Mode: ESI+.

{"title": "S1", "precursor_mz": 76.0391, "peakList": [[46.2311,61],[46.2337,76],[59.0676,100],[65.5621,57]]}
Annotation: Best ion formula, uncertain: C2H6NO2+. This scan alone may not settle the call. Much of the strong signal is not assigned to this ion. tR 990 s. Collision energy 50.

{"title": "S2", "precursor_mz": 447.2346, "z": "1+", "peakList": [[83.0603,8,"C4H7N2+"],[84.0807,43,"C5H10N+"],[93.0446,5,"C5H5N2+"],[110.0712,100,"C5H8N3+"],[129.1023,6,"C6H13N2O+"],[156.0767,8,"C6H10N3O2+"],[231.1238,26,"C12H15N4O+"],[301.1302,5],[319.1393,12,"C15H19N4O4+"]]}
Annotation: [M+H]+ of C21H30N6O5; probably NCCCCC(N)C(=O)NC(Cc1cnc[nH]1)C(=O)NC(Cc1ccc(O)cc1)C(=O)O or a near isomer. Class: Polypeptides. tR 990 s. Collision energy 50.
Possible structures for C21H30N6O5 [M+H]+ (probability): NCCCCC(N)C(=O)NC(Cc1cnc[nH]1)C(=O)NC(Cc1ccc(O)cc1)C(=O)O, p=0.73; something else, p=0.27

{"title": "S3", "precursor_mz": 115.0865, "peakList": [[70.0650,100,"C4H8N+ loss of CH3NO"],[97.0760,5,"C5H9N2+ loss of H2O"],[115.0869,10,"precursor"]]}
Annotation: Ion formula C5H11N2O+; adduct and structure open. Class: Carboxylic acids and derivatives. tR 990 s. Collision energy 50.
Possible structures (probability): 3-aminopiperidin-2-one, NC1CCCNC1=O as [M+H]+, p=0.27; Ornithine, NCCCC(N)C(=O)O as [M+H-H2O]+, p=0.27; prolinamide, NC(=O)C1CCCN1 as [M+H]+, p=0.07; something else, p=0.39

{"title": "S4", "precursor_mz": 270.1810, "z": "1+", "peakList": [[65.0333,42],[84.0806,67,"C5H10N+"],[106.0981,42,"C3H12N3O+"],[112.0757,100,"C6H10NO+"],[141.1021,82,"C7H13N2O+"],[225.1585,97]]}
Annotation: Best ion formula, uncertain: C13H24N3O3+. This scan alone may not settle the call. tR 991 s. Collision energy 50.

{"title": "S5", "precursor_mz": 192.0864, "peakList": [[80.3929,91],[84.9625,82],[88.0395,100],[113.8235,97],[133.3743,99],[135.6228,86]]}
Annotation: Ion formula C7H14NO5+; adduct and structure open. This scan alone may not settle the call. Much of the strong signal is not assigned to this ion. tR 991 s. Collision energy 50.

{"title": "S6", "precursor_mz": 263.1386, "peakList": [[56.0494,4,"C3H6N+"],[70.0650,100,"C4H8N+"],[86.0964,5,"C5H12N+"]]}
Annotation: Best ion formula, uncertain: C14H19N2O3+. tR 992 s. Collision energy 50.

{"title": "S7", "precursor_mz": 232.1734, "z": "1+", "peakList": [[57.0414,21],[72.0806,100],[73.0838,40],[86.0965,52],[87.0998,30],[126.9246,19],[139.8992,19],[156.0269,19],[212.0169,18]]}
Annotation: Ion formula C11H23N2O3+; adduct and structure open. The selected precursor is its M+1 isotope peak. tR 992 s. Collision energy 50.

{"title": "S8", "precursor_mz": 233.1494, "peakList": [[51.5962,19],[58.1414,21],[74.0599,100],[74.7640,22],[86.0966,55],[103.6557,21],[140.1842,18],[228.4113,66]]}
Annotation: Ion formula C10H21N2O4+; adduct and structure open. Much of the strong signal is not assigned to this ion. tR 992 s. Collision energy 50.

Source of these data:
Organism: Escherichia coli
MS platform: Thermo Orbitrap Exploris 240
Sample: time: 2 h; dose: 4x MIC; strain: clinical isolate; material: culture supernatant; timepoint: 2h; sample source: E coli bacteria medium supernatant
Project: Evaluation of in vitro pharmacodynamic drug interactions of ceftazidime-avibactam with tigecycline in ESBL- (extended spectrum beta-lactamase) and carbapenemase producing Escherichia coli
